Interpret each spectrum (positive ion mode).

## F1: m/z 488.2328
{"ions": {"70.0670": 13, "130.0655": [29, "C9H8N+"], "132.0813": [10, "C9H10N+"], "159.0927": [65, "C10H11N2+"], "170.0612": [68, "C11H8NO+"], "188.0717": [24, "C11H10NO2+"], "205.0990": 19, "294.1258": 13, "302.1523": 100, "303.1543": 17}}
Assignment: [M+H]+ of C27H29N5O4; probably NC(Cc1c[nH]c2ccccc12)C(=O)N1CCCC1C(=O)NC(Cc1c[nH]c2ccccc12)C(=O)O or a near isomer. It comes off at 4.4 min.
Candidates for C27H29N5O4 [M+H]+, with the chance of each: NC(Cc1c[nH]c2ccccc12)C(=O)N1CCCC1C(=O)NC(Cc1c[nH]c2ccccc12)C(=O)O: 74% | something else: 26%

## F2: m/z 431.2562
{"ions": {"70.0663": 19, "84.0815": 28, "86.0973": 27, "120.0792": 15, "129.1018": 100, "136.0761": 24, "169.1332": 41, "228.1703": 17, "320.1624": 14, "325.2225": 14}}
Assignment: By mass alone: 136.0761 C8H10NO+, 86.0973 C5H12N+, 84.0815 C5H10N+. Commonly read as 136.0761 (tyrosine immonium), 86.0973 (leucine or isoleucine immonium), 84.0815 (lysine or pipecolate immonium), though other structures fit. No formula scored well. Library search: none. It comes off at 3.6 min.

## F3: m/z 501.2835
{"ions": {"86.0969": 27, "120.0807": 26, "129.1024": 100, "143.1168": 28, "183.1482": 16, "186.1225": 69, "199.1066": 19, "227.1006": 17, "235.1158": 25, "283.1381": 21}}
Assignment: By mass alone: 120.0807 C8H10N+, 86.0969 C5H12N+. Commonly read as 120.0807 (phenylalanine immonium), 86.0969 (leucine or isoleucine immonium), though other structures fit. No formula scored well. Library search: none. It comes off at 3.8 min.

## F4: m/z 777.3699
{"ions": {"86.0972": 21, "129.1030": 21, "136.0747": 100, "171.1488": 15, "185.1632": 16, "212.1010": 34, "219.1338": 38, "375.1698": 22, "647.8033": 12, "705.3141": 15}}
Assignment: By mass alone: 86.0972 C5H12N+. Commonly read as 86.0972 (leucine or isoleucine immonium), though other structures fit. No formula scored well. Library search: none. It comes off at 3.9 min.

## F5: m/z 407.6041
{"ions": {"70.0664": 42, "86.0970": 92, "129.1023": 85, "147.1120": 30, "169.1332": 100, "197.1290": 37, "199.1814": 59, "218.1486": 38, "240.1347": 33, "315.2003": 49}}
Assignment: By mass alone: 86.0970 C5H12N+. Commonly read as 86.0970 (leucine or isoleucine immonium), though other structures fit. No formula scored well. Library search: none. It comes off at 3.9 min.

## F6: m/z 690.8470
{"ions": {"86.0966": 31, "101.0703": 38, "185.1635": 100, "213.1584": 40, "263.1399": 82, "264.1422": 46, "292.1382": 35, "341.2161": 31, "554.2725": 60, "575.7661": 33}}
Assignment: By mass alone: 101.0703 C4H9N2O+, 86.0966 C5H12N+. Commonly read as 86.0966 (leucine or isoleucine immonium), though other structures fit. No formula scored well. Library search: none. It comes off at 3.7 min.

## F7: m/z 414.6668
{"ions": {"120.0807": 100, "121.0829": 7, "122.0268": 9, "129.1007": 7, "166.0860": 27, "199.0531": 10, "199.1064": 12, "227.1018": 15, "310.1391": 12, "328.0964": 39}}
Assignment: By mass alone: 120.0807 C8H10N+. Commonly read as 120.0807 (phenylalanine immonium), though other structures fit. No formula scored well. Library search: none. It comes off at 3.9 min.

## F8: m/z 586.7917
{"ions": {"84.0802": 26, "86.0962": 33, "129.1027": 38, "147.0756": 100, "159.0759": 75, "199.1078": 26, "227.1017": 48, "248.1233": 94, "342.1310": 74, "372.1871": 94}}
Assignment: By mass alone: 159.0759 C6H11N2O3+, 86.0962 C5H12N+, 84.0802 C5H10N+. Commonly read as 86.0962 (leucine or isoleucine immonium), 84.0802 (lysine or pipecolate immonium), though other structures fit. No formula scored well. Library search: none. It comes off at 3.6 min.

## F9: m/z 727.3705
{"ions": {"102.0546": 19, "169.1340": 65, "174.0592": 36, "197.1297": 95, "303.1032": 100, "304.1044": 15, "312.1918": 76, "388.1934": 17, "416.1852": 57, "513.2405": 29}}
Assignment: By mass alone: 169.1340 C9H17N2O+, 102.0546 C4H8NO2+. No formula scored well. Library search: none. It comes off at 4.6 min.

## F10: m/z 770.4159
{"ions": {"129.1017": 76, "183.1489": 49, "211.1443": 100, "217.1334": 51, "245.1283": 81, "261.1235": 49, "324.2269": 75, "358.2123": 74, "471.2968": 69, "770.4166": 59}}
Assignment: No formula scored well. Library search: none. It comes off at 5.0 min.

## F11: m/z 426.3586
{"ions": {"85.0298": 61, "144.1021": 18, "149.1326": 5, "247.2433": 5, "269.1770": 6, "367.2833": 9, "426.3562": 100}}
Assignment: The ion is C25H48NO4+. It comes off at 7.6 min.

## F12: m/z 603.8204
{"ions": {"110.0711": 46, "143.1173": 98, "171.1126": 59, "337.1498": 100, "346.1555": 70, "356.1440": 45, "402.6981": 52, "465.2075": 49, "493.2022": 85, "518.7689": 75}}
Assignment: By mass alone: 110.0711 C5H8N3+. Commonly read as 110.0711 (histidine immonium), though other structures fit. No formula scored well. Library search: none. It comes off at 3.6 min.

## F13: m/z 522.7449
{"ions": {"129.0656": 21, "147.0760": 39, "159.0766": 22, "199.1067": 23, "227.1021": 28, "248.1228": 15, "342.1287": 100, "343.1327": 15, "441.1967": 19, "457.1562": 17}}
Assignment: By mass alone: 159.0766 C6H11N2O3+, 147.0760 C5H11N2O3+, 129.0656 C5H9N2O2+. No formula scored well. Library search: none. It comes off at 3.7 min.

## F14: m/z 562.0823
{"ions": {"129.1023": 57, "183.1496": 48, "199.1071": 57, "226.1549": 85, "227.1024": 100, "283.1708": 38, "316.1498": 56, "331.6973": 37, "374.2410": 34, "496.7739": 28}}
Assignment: No formula scored well. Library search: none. It comes off at 4.0 min.

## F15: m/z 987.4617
{"ions": {"342.1279": 41, "441.1987": [28, "C18H33O12+"], "528.1895": 21, "627.2607": 100, "628.2601": [36, "C26H44O17+•"], "740.3411": 65, "741.3479": 25, "801.3951": 19, "841.3970": [32, "C34H65O23+ (loss of C8H11NaO)"], "987.4650": [64, "C42H76NaO24+ precursor"]}}
Assignment: Best ion formula, uncertain: C42H76NaO24+. Another ion of the same compound would help confirm this. It comes off at 3.7 min.

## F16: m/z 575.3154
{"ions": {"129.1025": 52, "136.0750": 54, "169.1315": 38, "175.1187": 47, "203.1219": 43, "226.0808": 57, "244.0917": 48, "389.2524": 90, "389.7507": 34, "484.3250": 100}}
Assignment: No formula scored well. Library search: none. It comes off at 3.7 min.

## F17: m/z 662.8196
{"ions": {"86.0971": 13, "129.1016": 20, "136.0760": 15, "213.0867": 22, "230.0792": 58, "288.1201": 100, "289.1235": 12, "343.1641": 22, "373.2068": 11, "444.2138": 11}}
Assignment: By mass alone: 136.0760 C8H10NO+, 86.0971 C5H12N+. No formula scored well. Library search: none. It comes off at 3.6 min.

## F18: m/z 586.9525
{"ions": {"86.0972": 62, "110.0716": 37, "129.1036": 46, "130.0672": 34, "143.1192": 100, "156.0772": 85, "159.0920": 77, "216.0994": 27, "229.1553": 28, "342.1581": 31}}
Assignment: By mass alone: 159.0920 C10H11N2+, 86.0972 C5H12N+. Commonly read as 159.0920 (tryptophan immonium), 86.0972 (leucine or isoleucine immonium), though other structures fit. No formula scored well. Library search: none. It comes off at 4.5 min.

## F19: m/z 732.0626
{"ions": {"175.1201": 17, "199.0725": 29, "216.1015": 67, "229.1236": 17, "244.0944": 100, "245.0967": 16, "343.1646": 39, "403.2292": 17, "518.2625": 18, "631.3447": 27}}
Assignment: No formula scored well. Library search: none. It comes off at 4.2 min.

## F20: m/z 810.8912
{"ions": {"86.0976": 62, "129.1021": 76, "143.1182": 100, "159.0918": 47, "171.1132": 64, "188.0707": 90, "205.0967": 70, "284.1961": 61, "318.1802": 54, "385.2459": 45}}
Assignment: By mass alone: 159.0918 C10H11N2+, 143.1182 C7H15N2O+. Commonly read as 159.0918 (tryptophan immonium), though other structures fit. No formula scored well. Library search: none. It comes off at 4.7 min.

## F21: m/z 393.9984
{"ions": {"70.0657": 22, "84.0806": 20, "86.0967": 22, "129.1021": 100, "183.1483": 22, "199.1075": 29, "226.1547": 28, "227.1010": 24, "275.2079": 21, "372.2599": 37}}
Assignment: By mass alone: 86.0967 C5H12N+, 84.0806 C5H10N+, 70.0657 C4H8N+. Commonly read as 86.0967 (leucine or isoleucine immonium), 84.0806 (lysine or pipecolate immonium), 70.0657 (proline immonium), though other structures fit. No formula scored well. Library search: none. It comes off at 3.6 min.

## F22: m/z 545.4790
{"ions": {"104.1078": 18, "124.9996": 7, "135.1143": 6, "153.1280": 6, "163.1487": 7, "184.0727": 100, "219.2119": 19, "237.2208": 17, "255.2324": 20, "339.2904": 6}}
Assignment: By mass alone: 163.1487 C12H19+, 153.1280 C10H17O+, 104.1078 C5H14NO+. Commonly read as 104.1078 (choline), though other structures fit. No formula scored well. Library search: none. It comes off at 7.1 min.

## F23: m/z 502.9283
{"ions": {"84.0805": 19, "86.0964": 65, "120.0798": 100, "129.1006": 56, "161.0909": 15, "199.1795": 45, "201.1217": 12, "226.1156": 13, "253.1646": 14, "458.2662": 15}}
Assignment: By mass alone: 86.0964 C5H12N+, 84.0805 C5H10N+. Commonly read as 86.0964 (leucine or isoleucine immonium), 84.0805 (lysine or pipecolate immonium), though other structures fit. No formula scored well. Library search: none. It comes off at 3.7 min.

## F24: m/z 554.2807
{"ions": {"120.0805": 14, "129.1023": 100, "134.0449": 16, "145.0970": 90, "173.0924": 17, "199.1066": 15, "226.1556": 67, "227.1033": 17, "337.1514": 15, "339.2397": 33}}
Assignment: By mass alone: 145.0970 C6H13N2O2+, 120.0805 C8H10N+. No formula scored well. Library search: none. It comes off at 3.5 min.

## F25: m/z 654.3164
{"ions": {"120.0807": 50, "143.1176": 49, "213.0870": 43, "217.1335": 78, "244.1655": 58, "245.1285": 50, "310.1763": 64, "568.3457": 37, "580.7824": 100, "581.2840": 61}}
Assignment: By mass alone: 120.0807 C8H10N+. Commonly read as 120.0807 (phenylalanine immonium), though other structures fit. No formula scored well. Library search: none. It comes off at 3.8 min.

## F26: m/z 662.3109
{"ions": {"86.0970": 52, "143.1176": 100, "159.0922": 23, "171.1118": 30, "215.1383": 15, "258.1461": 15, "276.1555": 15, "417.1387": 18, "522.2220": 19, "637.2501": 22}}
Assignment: By mass alone: 159.0922 C10H11N2+, 86.0970 C5H12N+. Commonly read as 159.0922 (tryptophan immonium), 86.0970 (leucine or isoleucine immonium), though other structures fit. No formula scored well. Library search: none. It comes off at 4.0 min.

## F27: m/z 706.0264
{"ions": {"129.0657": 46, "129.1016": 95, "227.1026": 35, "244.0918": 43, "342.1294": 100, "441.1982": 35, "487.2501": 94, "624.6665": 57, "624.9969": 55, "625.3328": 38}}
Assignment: By mass alone: 129.0657 C5H9N2O2+. No formula scored well. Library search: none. It comes off at 4.7 min.

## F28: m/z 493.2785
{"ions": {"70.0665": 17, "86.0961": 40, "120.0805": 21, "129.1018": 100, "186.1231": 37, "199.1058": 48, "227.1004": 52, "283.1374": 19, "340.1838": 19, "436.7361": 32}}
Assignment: By mass alone: 120.0805 C8H10N+, 86.0961 C5H12N+. Commonly read as 120.0805 (phenylalanine immonium), 86.0961 (leucine or isoleucine immonium), though other structures fit. No formula scored well. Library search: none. It comes off at 3.8 min.

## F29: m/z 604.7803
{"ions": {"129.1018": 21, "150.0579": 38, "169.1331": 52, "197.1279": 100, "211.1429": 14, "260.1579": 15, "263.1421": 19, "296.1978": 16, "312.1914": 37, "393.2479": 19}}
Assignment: No formula scored well. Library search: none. It comes off at 3.9 min.

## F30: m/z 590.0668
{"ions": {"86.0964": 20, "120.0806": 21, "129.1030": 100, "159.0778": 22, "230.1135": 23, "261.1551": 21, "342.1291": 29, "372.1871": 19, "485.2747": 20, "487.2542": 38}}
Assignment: By mass alone: 120.0806 C8H10N+, 86.0964 C5H12N+. Commonly read as 120.0806 (phenylalanine immonium), 86.0964 (leucine or isoleucine immonium), though other structures fit. No formula scored well. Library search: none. It comes off at 4.7 min.

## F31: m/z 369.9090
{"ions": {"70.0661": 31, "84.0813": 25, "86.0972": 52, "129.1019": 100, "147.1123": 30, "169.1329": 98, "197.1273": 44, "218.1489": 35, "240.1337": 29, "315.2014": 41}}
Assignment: By mass alone: 147.1123 C6H15N2O2+, 86.0972 C5H12N+, 84.0813 C5H10N+, 70.0661 C4H8N+. Commonly read as 86.0972 (leucine or isoleucine immonium), 84.0813 (lysine or pipecolate immonium), 70.0661 (proline immonium), though other structures fit. No formula scored well. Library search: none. It comes off at 3.6 min.

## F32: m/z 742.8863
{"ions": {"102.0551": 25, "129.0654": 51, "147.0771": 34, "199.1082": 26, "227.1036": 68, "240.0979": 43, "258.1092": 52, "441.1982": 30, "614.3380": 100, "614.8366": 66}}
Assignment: By mass alone: 129.0654 C5H9N2O2+, 102.0551 C4H8NO2+. No formula scored well. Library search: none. It comes off at 4.6 min.

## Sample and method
Source given for the study: food metagenome
Acquired on: maXis
Study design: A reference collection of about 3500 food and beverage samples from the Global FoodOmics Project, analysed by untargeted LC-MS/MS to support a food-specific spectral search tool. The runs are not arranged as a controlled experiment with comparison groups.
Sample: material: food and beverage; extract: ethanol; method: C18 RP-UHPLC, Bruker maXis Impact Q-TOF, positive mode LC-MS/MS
Dataset: Global Foodomics dataset 3500
